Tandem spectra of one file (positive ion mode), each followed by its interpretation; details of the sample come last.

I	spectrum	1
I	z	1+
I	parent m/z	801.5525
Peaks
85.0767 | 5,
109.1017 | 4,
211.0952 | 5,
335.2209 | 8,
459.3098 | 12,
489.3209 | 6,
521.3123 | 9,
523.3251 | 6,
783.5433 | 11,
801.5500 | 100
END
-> Neutral losses: H2O to 783.5433. By mass alone: 109.1017 C8H13+, 85.0767 C4H9N2+. No formula scored well. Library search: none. Retention 641 s.

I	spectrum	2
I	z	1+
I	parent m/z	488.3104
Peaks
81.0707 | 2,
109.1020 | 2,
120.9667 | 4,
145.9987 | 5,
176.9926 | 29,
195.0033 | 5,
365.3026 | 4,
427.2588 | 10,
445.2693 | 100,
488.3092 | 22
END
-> Probably LPE O-18:1, C23H48NO6P, as [M+Na]+. Estimated probability 0.71. Retention 599 s.
Annotated peaks: 145.9987 C2H6NNaO3P+ | 176.9926 C3H7NaO5P+ | 195.0033 C3H9NaO6P+ | 427.2588 C21H41NaO5P+ | 445.2693 C21H43NaO6P+ | 488.3092 C23H48NNaO6P+ precursor

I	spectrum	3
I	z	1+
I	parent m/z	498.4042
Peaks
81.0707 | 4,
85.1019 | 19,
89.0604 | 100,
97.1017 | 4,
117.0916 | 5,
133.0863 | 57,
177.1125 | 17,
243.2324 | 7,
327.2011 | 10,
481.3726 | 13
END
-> By mass alone: 117.0916 C6H13O2+, 89.0604 C4H9O2+, 85.1019 C6H13+. Often a marker: 89.0604 (polyethylene glycol unit); isomers are possible. No formula scored well. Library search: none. Retention 586 s.

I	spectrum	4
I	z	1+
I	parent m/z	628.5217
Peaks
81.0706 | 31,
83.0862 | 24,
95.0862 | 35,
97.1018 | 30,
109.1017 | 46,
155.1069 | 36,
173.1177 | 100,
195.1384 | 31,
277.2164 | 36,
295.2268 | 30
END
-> By mass alone: 109.1017 C8H13+, 97.1018 C7H13+, 95.0862 C7H11+, 83.0862 C6H11+, 81.0706 C6H9+. No formula scored well. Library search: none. Retention 630 s.

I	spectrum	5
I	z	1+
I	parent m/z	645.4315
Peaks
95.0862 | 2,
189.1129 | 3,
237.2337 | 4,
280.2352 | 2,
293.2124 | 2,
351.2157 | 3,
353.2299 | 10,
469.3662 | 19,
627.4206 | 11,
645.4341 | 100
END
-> By mass alone: 95.0862 C7H11+. No formula scored well. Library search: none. Retention 606 s.

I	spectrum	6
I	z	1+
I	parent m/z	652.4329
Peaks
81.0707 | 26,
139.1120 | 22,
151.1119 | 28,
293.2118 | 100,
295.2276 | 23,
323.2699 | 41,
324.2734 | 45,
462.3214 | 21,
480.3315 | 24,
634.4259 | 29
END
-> Neutral losses: H2O to 634.4259. By mass alone: 81.0707 C6H9+. No formula scored well. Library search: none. Retention 565 s.

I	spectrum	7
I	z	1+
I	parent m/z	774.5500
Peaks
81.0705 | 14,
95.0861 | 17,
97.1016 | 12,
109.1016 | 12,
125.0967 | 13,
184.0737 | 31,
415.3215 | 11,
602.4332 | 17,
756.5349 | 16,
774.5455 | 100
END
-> By mass alone: 125.0967 C8H13O+, 109.1016 C8H13+, 97.1016 C7H13+, 95.0861 C7H11+, 81.0705 C6H9+. No formula scored well. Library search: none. Retention 634 s.

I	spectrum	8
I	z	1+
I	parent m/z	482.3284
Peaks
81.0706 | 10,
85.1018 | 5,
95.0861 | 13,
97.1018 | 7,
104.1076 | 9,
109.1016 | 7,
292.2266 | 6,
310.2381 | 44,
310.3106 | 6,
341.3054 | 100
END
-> By mass alone: 109.1016 C8H13+, 104.1076 C5H14NO+, 97.1018 C7H13+, 95.0861 C7H11+, 85.1018 C6H13+, 81.0706 C6H9+. Ranked ion formulas (unconfirmed): C30H44NO4+ (85% of fragment height). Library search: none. Retention 586 s.

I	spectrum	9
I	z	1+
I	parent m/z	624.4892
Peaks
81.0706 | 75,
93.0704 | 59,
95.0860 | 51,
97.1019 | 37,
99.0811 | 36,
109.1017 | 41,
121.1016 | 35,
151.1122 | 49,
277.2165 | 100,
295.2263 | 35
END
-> By mass alone: 151.1122 C10H15O+, 121.1016 C9H13+, 109.1017 C8H13+, 99.0811 C6H11O+, 97.1019 C7H13+, 95.0860 C7H11+, 93.0704 C7H9+, 81.0706 C6H9+. Ranked ion formulas (unconfirmed): C42H62N3O+ (95% of fragment height). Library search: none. Retention 631 s.

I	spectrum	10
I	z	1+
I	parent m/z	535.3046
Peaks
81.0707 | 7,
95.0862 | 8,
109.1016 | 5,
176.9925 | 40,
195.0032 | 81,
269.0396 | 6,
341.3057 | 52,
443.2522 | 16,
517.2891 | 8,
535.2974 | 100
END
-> By mass alone: 109.1016 C8H13+, 95.0862 C7H11+, 81.0707 C6H9+. No formula scored well. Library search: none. Retention 622 s.

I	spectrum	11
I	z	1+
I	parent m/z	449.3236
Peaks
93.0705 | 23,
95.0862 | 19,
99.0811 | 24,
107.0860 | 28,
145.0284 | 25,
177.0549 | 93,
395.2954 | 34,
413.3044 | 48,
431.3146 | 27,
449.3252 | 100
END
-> Neutral losses: H2O to 431.3146, 2 H2O to 413.3044. By mass alone: 107.0860 C8H11+, 99.0811 C6H11O+, 95.0862 C7H11+, 93.0705 C7H9+. Ranked ion formulas (unconfirmed): C25H46NaO5+ (92% of fragment height). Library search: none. Retention 610 s.

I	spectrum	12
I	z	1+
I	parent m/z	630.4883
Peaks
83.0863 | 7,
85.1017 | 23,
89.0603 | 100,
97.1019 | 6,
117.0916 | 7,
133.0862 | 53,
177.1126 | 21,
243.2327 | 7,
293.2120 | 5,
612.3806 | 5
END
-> By mass alone: 117.0916 C6H13O2+, 97.1019 C7H13+, 89.0603 C4H9O2+, 85.1017 C6H13+, 83.0863 C6H11+. Often a marker: 89.0603 (polyethylene glycol unit); isomers are possible. No formula scored well. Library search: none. Retention 583 s.

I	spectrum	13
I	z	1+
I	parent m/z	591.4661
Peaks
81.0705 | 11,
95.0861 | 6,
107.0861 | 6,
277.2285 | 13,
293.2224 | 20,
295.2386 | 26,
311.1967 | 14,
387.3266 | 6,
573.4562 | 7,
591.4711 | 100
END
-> Neutral losses: H2O to 573.4562. By mass alone: 107.0861 C8H11+, 95.0861 C7H11+, 81.0705 C6H9+. No formula scored well. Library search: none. Retention 574 s.

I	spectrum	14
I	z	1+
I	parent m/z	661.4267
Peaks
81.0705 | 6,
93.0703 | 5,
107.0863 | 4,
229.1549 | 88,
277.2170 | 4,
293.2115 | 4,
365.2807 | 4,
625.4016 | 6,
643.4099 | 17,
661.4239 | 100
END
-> By mass alone: 107.0863 C8H11+, 93.0703 C7H9+, 81.0705 C6H9+. No formula scored well. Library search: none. Retention 575 s.

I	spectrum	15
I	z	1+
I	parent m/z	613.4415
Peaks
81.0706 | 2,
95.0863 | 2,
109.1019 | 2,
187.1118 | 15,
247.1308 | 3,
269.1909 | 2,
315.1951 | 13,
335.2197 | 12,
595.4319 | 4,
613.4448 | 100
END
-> Ion C36H62NaO6+, likely [M+Na]+ of C36H62O6; structure open. A better scan would help confirm this. Estimated probability 0.74. Retention 647 s.
Annotated peaks: 81.0706 C6H9+ | 95.0863 C7H11+ | 109.1019 C8H13+ | 187.1118 C13H15O+ | 247.1308 C13H20NaO3+ | 269.1909 C19H25O+ | 315.1951 C18H28NaO3+ | 335.2197 C18H32NaO4+ | 613.4448 C36H62NaO6+ precursor

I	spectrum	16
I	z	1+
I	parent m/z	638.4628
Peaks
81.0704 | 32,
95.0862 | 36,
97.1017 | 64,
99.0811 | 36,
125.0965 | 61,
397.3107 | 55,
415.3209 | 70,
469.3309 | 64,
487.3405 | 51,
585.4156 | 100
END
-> By mass alone: 125.0965 C8H13O+, 99.0811 C6H11O+, 97.1017 C7H13+, 95.0862 C7H11+, 81.0704 C6H9+. No formula scored well. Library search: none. Retention 628 s.

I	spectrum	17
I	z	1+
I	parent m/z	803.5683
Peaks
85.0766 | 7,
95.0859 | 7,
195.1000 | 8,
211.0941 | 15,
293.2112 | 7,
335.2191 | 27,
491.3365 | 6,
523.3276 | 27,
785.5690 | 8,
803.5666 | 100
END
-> By mass alone: 95.0859 C7H11+, 85.0766 C4H9N2+. No formula scored well. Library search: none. Retention 645 s.

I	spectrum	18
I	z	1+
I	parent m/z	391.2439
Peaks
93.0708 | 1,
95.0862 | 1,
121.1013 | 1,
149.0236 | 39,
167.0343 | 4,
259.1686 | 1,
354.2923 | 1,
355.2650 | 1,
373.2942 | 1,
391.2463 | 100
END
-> Best ion formula, uncertain: C21H36NaO5+. Estimated probability 0.72. Retention 564 s.
Annotated peaks: 149.0236 C8H5O3+ | 167.0343 C8H7O4+ | 391.2463 C21H36NaO5+ precursor

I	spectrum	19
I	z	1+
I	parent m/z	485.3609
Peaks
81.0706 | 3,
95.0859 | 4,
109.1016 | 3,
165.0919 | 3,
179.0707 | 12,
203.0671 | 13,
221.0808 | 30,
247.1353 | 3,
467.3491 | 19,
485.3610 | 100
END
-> Composition C29H50NaO4+; not identified further. A better scan would help confirm this. Retention 652 s.

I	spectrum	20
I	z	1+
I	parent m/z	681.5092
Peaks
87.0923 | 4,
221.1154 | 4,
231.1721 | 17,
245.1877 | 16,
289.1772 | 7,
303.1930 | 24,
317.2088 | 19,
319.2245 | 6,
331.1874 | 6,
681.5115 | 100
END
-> By mass alone: 87.0923 C4H11N2+. No formula scored well. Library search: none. Retention 654 s.

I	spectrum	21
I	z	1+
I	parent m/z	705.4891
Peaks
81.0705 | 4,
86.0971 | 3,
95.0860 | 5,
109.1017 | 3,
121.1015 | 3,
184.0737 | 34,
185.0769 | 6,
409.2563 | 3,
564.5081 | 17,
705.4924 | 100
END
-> By mass alone: 121.1015 C9H13+, 109.1017 C8H13+, 95.0860 C7H11+, 86.0971 C5H12N+, 81.0705 C6H9+. No formula scored well. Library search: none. Retention 632 s.

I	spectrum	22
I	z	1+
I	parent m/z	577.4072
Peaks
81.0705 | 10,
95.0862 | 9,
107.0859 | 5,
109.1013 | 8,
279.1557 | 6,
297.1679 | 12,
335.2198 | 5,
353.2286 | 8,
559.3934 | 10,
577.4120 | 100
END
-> Best ion formula, uncertain: C32H58NaO7+. Estimated probability 0.66. Retention 608 s.
Annotated peaks: 81.0705 C6H9+ | 95.0862 C7H11+ | 107.0859 C8H11+ | 109.1013 C8H13+ | 297.1679 C14H26NaO5+ | 335.2198 C18H32NaO4+ | 577.4120 C32H58NaO7+ precursor

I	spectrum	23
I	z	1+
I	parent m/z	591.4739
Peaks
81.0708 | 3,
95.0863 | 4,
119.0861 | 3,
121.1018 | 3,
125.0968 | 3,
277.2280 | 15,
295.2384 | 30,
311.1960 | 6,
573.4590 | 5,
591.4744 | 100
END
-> Best ion formula, uncertain: C35H63N2O5+. Estimated probability 0.53. Retention 568 s.
Annotated peaks: 81.0708 C6H9+ | 95.0863 C7H11+ | 119.0861 C9H11+ | 121.1018 C9H13+ | 125.0968 C8H13O+ | 277.2280 C17H29N2O+ | 295.2384 C17H31N2O2+ | 591.4744 C35H63N2O5+ precursor

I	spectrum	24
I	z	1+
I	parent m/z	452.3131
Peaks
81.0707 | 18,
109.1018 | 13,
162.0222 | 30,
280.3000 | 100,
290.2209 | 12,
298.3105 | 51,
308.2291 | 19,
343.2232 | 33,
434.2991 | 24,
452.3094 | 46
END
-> Tentatively the lipid LPE O-17:1 (C22H46NO6P, [M+H]+). Estimated probability 0.62. Retention 585 s.
Annotated peaks: 81.0707 C6H9+ | 109.1018 C8H13+ | 280.3000 C19H38N+ | 298.3105 C19H40NO+

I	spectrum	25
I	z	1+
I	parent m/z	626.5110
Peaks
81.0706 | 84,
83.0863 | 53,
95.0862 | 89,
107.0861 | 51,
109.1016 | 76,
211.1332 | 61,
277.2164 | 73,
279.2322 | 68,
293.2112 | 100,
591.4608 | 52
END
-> By mass alone: 109.1016 C8H13+, 107.0861 C8H11+, 95.0862 C7H11+, 83.0863 C6H11+, 81.0706 C6H9+. No formula scored well. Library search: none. Retention 638 s.

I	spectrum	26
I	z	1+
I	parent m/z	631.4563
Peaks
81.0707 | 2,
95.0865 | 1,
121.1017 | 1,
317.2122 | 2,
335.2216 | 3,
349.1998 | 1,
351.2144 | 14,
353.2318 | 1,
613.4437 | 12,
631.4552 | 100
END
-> Best ion formula, uncertain: C36H64NaO7+. A better scan would help confirm this. Estimated probability 0.69. Retention 633 s.
Annotated peaks: 81.0707 C6H9+ | 95.0865 C7H11+ | 121.1017 C9H13+ | 317.2122 C20H29O3+ | 349.1998 C18H30NaO5+ | 351.2144 C18H32NaO5+ | 353.2318 C18H34NaO5+ | 613.4437 C36H62NaO6+ | 631.4552 C36H64NaO7+ precursor

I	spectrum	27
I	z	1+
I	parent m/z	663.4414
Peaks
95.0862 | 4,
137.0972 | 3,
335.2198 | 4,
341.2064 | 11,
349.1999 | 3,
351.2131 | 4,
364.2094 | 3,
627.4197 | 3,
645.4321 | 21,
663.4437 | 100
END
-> Neutral losses: H2O to 645.4321. By mass alone: 137.0972 C9H13O+, 95.0862 C7H11+. No formula scored well. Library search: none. Retention 595 s.

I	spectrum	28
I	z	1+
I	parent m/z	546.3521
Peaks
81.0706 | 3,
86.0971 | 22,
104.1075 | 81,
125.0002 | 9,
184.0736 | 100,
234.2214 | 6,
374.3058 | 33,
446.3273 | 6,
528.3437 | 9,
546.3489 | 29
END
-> Ranked ion formulas (unconfirmed): C26H54NNaO7P+ (93% of fragment height); C30H48N3O6+ (86% of fragment height). If right, neutral C26H54NO7P, [M+Na]+. If C26H54NNaO7P+: peaks explained: 528.3437 C26H52NNaO6P+, 234.2214 C16H28N+, 104.1075 C5H14NO+, 86.0971 C5H12N+. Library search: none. Retention 564 s.

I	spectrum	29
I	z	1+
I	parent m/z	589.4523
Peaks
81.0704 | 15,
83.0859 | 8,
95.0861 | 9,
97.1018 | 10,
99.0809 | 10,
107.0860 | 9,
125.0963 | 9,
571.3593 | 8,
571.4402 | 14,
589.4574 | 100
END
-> By mass alone: 107.0860 C8H11+, 99.0809 C6H11O+, 97.1018 C7H13+, 95.0861 C7H11+, 83.0859 C6H11+, 81.0704 C6H9+. No formula scored well. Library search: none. Retention 576 s.

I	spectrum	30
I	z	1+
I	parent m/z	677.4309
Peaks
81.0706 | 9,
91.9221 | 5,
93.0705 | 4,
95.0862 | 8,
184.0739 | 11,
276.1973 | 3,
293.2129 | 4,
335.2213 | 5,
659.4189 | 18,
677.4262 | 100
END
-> By mass alone: 95.0862 C7H11+, 93.0705 C7H9+, 81.0706 C6H9+. No formula scored well. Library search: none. Retention 580 s.

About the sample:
Species: Mus musculus
MS platform: Q Exactive
Study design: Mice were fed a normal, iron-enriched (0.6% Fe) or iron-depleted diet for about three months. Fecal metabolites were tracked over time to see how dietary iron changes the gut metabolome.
Extract: methanol-water (4:1)
Time: day 75
Treatment: iron-enriched diet (0.6% Fe)
Material: feces
Health: healthy
Method: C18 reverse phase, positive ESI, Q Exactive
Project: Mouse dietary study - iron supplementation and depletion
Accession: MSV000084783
